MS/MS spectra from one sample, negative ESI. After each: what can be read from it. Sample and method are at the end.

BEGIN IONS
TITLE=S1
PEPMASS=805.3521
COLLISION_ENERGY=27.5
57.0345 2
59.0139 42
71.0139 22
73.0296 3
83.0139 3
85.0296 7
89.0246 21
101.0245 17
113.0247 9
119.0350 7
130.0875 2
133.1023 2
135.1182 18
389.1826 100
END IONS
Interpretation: By mass alone: 135.1182 C10H15-, 119.0350 C4H7O4-, 113.0247 C5H5O3-, 101.0245 C4H5O3-, 89.0246 C3H5O3-, 85.0296 C4H5O2-, 71.0139 C3H3O2-, 59.0139 C2H3O2-.

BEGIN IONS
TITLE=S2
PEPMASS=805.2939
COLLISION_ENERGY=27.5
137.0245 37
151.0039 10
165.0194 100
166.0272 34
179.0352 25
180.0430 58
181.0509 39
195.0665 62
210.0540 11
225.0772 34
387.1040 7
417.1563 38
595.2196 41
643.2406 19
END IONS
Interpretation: [M-H]- of C39H50O18; a weak lead is COc1cc(C(O)C(CO)Oc2c(OC)cc(C3OCC4C(c5cc(OC)c(OC6OC(CO)C(O)C(O)C6O)c(OC)c5)OCC34)cc2OC)cc(OC)c1O or something close to it. Class: Lignan glycosides.
Fragment ions: 643.2406 = C33H39O13- (loss of C6H10O5); 595.2196 = C32H35O11-; 417.1563 = C22H25O8-; 387.1040 = C27H15O3-; 225.0772 = C11H13O5-; 210.0540 = C10H10O5-•; 195.0665 = C10H11O4-; 181.0509 = C9H9O4-; 180.0430 = C9H8O4-•; 179.0352 = C9H7O4-; 166.0272 = C8H6O4-•; 165.0194 = C8H5O4-; 137.0245 = C7H5O3-

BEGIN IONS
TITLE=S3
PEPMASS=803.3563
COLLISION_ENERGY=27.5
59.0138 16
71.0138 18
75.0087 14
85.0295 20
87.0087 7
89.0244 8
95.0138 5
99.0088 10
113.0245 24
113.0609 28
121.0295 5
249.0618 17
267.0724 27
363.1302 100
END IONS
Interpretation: By mass alone: 113.0609 C6H9O2-, 113.0245 C5H5O3-, 99.0088 C4H3O3-, 89.0244 C3H5O3-, 87.0087 C3H3O3-, 85.0295 C4H5O2-, 75.0087 C2H3O3-, 71.0138 C3H3O2-, 59.0138 C2H3O2-.

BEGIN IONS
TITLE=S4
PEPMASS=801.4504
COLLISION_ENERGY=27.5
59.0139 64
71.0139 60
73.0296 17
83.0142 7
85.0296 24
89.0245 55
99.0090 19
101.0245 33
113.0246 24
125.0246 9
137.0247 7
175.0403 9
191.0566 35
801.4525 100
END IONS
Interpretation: By mass alone: 125.0246 C6H5O3-, 113.0246 C5H5O3-, 101.0245 C4H5O3-, 99.0090 C4H3O3-, 89.0245 C3H5O3-, 85.0296 C4H5O2-, 83.0142 C4H3O2-, 73.0296 C3H5O2-, 71.0139 C3H3O2-, 59.0139 C2H3O2-.

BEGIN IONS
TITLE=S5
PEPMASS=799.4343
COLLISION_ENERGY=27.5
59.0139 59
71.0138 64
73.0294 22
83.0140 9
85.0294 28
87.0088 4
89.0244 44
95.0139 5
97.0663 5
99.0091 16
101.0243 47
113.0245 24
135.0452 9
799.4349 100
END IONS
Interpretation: By mass alone: 113.0245 C5H5O3-, 101.0243 C4H5O3-, 99.0091 C4H3O3-, 97.0663 C6H9O-, 95.0139 C5H3O2-, 89.0244 C3H5O3-, 87.0088 C3H3O3-, 85.0294 C4H5O2-, 83.0140 C4H3O2-, 73.0294 C3H5O2-, 71.0138 C3H3O2-, 59.0139 C2H3O2-.

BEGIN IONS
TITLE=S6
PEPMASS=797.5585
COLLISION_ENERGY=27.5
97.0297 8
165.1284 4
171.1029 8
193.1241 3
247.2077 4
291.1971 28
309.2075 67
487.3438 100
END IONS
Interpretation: By mass alone: 171.1029 C9H15O3-, 97.0297 C5H5O2-.

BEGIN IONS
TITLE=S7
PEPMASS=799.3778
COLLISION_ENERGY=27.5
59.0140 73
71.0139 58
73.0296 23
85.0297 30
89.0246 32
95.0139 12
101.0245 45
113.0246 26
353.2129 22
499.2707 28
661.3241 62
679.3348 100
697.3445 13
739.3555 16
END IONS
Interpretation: Ion formula probably C39H59O17-.
Fragment ions: 739.3555 = C37H55O15- (loss of C2H4O2); 697.3445 = C35H53O14- (loss of C4H6O3); 679.3348 = C35H51O13- (loss of C4H8O4); 661.3241 = C35H49O12- (loss of C4H10O5); 499.2707 = C29H39O7-; 353.2129 = C23H29O3-; 113.0246 = C5H5O3-; 101.0245 = C4H5O3-; 95.0139 = C5H3O2-; 89.0246 = C3H5O3-; 85.0297 = C4H5O2-; 73.0296 = C3H5O2-; 71.0139 = C3H3O2-; 59.0140 = C2H3O2-

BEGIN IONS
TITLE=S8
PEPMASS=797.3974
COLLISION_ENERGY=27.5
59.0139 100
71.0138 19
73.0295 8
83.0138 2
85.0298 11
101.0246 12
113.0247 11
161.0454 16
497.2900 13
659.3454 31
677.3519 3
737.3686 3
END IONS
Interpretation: Likely Urechitoxin, COC1CC(OC2CCC3(C)C(CCC4C3CCC3(C)C(C5=CC(=O)OC5)C(OC(C)=O)CC43O)C2)OC(C)C1OC1OC(CO)C(O)C(O)C1O or a close isomer (C38H58O14, [M+CH3COO]-).
Fragment ions: 659.3454 = C36H51O11- (loss of C4H10O5); 497.2900 = C30H41O6-; 161.0454 = C6H9O5-; 113.0247 = C5H5O3-; 101.0246 = C4H5O3-; 85.0298 = C4H5O2-; 73.0295 = C3H5O2-; 71.0138 = C3H3O2-; 59.0139 = C2H3O2-
Structure candidates for C38H58O14 [M+CH3COO]-, most likely first: 0.76 Urechitoxin, COC1CC(OC2CCC3(C)C(CCC4C3CCC3(C)C(C5=CC(=O)OC5)C(OC(C)=O)CC43O)C2)OC(C)C1OC1OC(CO)C(O)C(O)C1O; 0.24 something else

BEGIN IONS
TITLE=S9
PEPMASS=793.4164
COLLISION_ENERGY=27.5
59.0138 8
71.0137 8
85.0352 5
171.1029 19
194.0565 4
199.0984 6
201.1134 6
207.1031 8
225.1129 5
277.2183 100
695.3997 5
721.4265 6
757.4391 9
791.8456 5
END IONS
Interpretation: By mass alone: 171.1029 C9H15O3-, 71.0137 C3H3O2-, 59.0138 C2H3O2-.

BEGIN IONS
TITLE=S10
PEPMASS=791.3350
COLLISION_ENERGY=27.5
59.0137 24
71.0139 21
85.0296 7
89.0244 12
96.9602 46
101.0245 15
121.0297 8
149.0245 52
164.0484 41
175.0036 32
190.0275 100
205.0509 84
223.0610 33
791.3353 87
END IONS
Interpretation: By mass alone: 101.0245 C4H5O3-, 89.0244 C3H5O3-, 85.0296 C4H5O2-, 71.0139 C3H3O2-, 59.0137 C2H3O2-.

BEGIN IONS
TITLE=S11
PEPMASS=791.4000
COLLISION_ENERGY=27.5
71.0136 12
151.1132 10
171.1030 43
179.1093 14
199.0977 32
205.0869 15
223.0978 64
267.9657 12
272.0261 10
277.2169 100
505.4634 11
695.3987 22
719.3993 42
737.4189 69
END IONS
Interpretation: By mass alone: 171.1030 C9H15O3-, 151.1132 C10H15O-, 71.0136 C3H3O2-.

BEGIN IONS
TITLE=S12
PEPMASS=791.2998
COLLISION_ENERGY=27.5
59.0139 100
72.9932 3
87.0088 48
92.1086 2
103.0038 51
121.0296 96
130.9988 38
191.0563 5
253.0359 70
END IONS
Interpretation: By mass alone: 103.0038 C3H3O4-, 87.0088 C3H3O3-, 59.0139 C2H3O2-.

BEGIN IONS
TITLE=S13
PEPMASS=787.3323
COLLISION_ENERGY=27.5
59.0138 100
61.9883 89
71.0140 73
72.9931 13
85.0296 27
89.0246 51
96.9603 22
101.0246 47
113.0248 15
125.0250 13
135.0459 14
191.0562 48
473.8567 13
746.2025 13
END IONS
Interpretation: By mass alone: 125.0250 C6H5O3-, 113.0248 C5H5O3-, 101.0246 C4H5O3-, 89.0246 C3H5O3-, 85.0296 C4H5O2-, 72.9931 C2HO3-, 71.0140 C3H3O2-, 59.0138 C2H3O2-.

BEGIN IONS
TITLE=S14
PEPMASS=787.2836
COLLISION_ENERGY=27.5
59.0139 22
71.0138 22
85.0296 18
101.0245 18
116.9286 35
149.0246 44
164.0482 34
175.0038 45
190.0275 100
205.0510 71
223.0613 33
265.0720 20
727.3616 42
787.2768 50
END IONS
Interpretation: Likely formula C39H48O17 ([M-H]-, ion C39H47O17-).
Fragment ions: 787.2768 = precursor; 265.0720 = C13H13O6-; 223.0613 = C11H11O5-; 205.0510 = C11H9O4-; 190.0275 = C10H6O4-•; 164.0482 = C9H8O3-•; 149.0246 = C8H5O3-; 101.0245 = C4H5O3-; 85.0296 = C4H5O2-; 71.0138 = C3H3O2-; 59.0139 = C2H3O2-
Structure candidates for C39H48O17 [M-H]-, most likely first: 0.08 COc1cc(C=CC(=O)OCC2OC(OCC3C(CO)Cc4cc(OC)c(O)c(OC)c4C3c3cc(OC)c(O)c(OC)c3)C(O)C(O)C2O)cc(OC)c1O; 0.04 COc1cc(C=CC(=O)OCC2OC(OCC3C(Cc4cc(OC)c(O)c(OC)c4)COC3c3cc(OC)c(O)c(OC)c3)C(O)C(O)C2O)cc(OC)c1O; 0.03 COc1cc(C=CC(=O)OCC2OC(OCC3C(OC)Cc4cc(OC)c(O)c(OC)c4C3c3cc(OC)c(O)c(OC)c3)C(O)C(O)C2O)cc(OC)c1O; 0.85 something else

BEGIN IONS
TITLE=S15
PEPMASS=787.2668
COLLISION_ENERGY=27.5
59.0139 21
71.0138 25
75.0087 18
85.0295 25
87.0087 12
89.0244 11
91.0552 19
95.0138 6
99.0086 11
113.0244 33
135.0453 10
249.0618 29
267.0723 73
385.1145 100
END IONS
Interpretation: By mass alone: 113.0244 C5H5O3-, 99.0086 C4H3O3-, 95.0138 C5H3O2-, 91.0552 C7H7-, 89.0244 C3H5O3-, 87.0087 C3H3O3-, 85.0295 C4H5O2-, 75.0087 C2H3O3-, 71.0138 C3H3O2-, 59.0139 C2H3O2-.

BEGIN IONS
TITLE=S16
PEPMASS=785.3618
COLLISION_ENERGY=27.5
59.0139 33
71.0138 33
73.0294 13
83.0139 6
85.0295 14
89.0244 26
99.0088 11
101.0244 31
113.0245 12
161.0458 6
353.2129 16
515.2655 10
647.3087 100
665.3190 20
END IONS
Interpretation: By mass alone: 161.0458 C6H9O5-, 113.0245 C5H5O3-, 101.0244 C4H5O3-, 99.0088 C4H3O3-, 89.0244 C3H5O3-, 85.0295 C4H5O2-, 83.0139 C4H3O2-, 73.0294 C3H5O2-, 71.0138 C3H3O2-, 59.0139 C2H3O2-.

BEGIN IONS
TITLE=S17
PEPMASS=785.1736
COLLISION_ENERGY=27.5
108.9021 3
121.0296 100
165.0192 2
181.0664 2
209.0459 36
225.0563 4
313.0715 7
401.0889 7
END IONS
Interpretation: [M-H]- of C40H34O17; best candidate, uncertain: O=C(O)c1ccc(C(=O)OCCOC(=O)c2ccc(C(=O)OCCOC(=O)c3ccc(C(=O)OCCOC(=O)c4ccc(C(=O)OCCO)cc4)cc3)cc2)cc1.
Fragment ions: 401.0889 = C20H17O9-; 313.0715 = C17H13O6-; 209.0459 = C10H9O5-; 121.0296 = C7H5O2-
Structure candidates for C40H34O17 [M-H]-, most likely first: 0.67 O=C(O)c1ccc(C(=O)OCCOC(=O)c2ccc(C(=O)OCCOC(=O)c3ccc(C(=O)OCCOC(=O)c4ccc(C(=O)OCCO)cc4)cc3)cc2)cc1; 0.33 something else

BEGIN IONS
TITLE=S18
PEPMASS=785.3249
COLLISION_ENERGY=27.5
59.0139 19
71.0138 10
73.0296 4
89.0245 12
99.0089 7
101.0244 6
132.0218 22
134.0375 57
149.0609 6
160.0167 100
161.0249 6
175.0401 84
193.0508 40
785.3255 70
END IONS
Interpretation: By mass alone: 101.0244 C4H5O3-, 99.0089 C4H3O3-, 89.0245 C3H5O3-, 71.0138 C3H3O2-, 59.0139 C2H3O2-.

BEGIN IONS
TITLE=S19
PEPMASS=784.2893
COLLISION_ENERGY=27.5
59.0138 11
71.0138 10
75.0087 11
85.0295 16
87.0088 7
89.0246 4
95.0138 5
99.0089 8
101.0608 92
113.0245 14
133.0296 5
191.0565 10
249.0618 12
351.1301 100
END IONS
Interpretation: By mass alone: 113.0245 C5H5O3-, 101.0608 C5H9O2-, 99.0089 C4H3O3-, 87.0088 C3H3O3-, 85.0295 C4H5O2-, 75.0087 C2H3O3-, 71.0138 C3H3O2-, 59.0138 C2H3O2-.

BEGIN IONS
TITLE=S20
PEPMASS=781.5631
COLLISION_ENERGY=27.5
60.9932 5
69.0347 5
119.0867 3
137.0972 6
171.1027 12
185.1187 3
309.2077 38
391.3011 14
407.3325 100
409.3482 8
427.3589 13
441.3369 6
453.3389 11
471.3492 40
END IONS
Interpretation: By mass alone: 171.1027 C9H15O3-, 137.0972 C9H13O-.

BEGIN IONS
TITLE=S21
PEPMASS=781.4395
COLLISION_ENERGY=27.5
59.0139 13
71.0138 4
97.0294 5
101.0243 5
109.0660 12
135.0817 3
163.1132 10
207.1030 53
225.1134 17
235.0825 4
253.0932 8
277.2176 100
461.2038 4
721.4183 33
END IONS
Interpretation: Ion formula probably C41H65O14-.
Fragment ions: 721.4183 = C39H61O12- (loss of C2H4O2); 277.2176 = C18H29O2-; 253.0932 = C9H17O8-; 225.1134 = C12H17O4-; 207.1030 = C12H15O3-; 163.1132 = C11H15O-; 109.0660 = C7H9O-; 101.0243 = C4H5O3-; 97.0294 = C5H5O2-; 71.0138 = C3H3O2-; 59.0139 = C2H3O2-

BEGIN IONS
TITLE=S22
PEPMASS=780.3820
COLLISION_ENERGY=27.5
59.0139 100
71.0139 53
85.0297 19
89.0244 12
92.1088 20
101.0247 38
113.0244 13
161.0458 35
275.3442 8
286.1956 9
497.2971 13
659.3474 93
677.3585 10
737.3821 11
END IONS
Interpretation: By mass alone: 161.0458 C6H9O5-, 113.0244 C5H5O3-, 101.0247 C4H5O3-, 89.0244 C3H5O3-, 85.0297 C4H5O2-, 71.0139 C3H3O2-, 59.0139 C2H3O2-.

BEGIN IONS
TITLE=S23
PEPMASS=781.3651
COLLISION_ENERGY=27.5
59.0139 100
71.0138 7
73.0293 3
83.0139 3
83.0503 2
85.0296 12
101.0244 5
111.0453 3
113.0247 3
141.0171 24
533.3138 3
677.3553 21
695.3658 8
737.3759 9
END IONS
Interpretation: Ion formula probably C39H57O16-.
Fragment ions: 737.3759 = C38H57O14- (loss of CO2); 695.3658 = C36H55O13- (loss of C3H2O3); 677.3553 = C36H53O12- (loss of C3H4O4); 101.0244 = C4H5O3-; 85.0296 = C4H5O2-; 71.0138 = C3H3O2-; 59.0139 = C2H3O2-

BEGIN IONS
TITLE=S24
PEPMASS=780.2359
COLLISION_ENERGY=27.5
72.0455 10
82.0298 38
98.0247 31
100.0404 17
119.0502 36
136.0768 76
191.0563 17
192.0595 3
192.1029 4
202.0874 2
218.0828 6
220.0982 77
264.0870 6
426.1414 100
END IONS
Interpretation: By mass alone: 136.0768 C8H10NO-, 100.0404 C4H6NO2-, 98.0247 C4H4NO2-, 82.0298 C4H4NO-, 72.0455 C3H6NO-.

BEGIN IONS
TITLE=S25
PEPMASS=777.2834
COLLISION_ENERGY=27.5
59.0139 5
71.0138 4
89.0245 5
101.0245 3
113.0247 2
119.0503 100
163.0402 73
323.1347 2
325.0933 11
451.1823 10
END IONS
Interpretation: By mass alone: 89.0245 C3H5O3-, 59.0139 C2H3O2-.

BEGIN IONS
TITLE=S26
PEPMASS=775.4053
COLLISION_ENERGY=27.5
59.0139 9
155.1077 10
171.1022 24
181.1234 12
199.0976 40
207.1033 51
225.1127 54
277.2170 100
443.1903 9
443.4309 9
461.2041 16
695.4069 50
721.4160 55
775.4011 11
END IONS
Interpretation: By mass alone: 155.1077 C9H15O2-, 59.0139 C2H3O2-.

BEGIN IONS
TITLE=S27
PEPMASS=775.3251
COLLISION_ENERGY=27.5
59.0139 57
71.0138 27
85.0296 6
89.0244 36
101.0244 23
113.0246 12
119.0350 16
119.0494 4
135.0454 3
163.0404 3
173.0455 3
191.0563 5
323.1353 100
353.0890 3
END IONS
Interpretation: By mass alone: 119.0350 C4H7O4-, 113.0246 C5H5O3-, 101.0244 C4H5O3-, 89.0244 C3H5O3-, 85.0296 C4H5O2-, 71.0138 C3H3O2-, 59.0139 C2H3O2-.

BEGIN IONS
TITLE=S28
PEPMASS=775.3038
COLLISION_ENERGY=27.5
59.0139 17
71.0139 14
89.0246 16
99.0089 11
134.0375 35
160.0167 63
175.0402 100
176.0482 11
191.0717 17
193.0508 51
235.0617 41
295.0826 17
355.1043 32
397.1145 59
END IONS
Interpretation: By mass alone: 99.0089 C4H3O3-, 89.0246 C3H5O3-, 71.0139 C3H3O2-, 59.0139 C2H3O2-.

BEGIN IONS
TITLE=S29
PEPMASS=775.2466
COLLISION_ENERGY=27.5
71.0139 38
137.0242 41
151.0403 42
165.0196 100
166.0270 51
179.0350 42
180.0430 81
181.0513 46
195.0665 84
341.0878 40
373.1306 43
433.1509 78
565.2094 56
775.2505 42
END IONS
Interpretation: By mass alone: 71.0139 C3H3O2-.

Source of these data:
Organism listed for the study: Crataegus pinnatifida
Mass spectrometer: Q Exactive
Data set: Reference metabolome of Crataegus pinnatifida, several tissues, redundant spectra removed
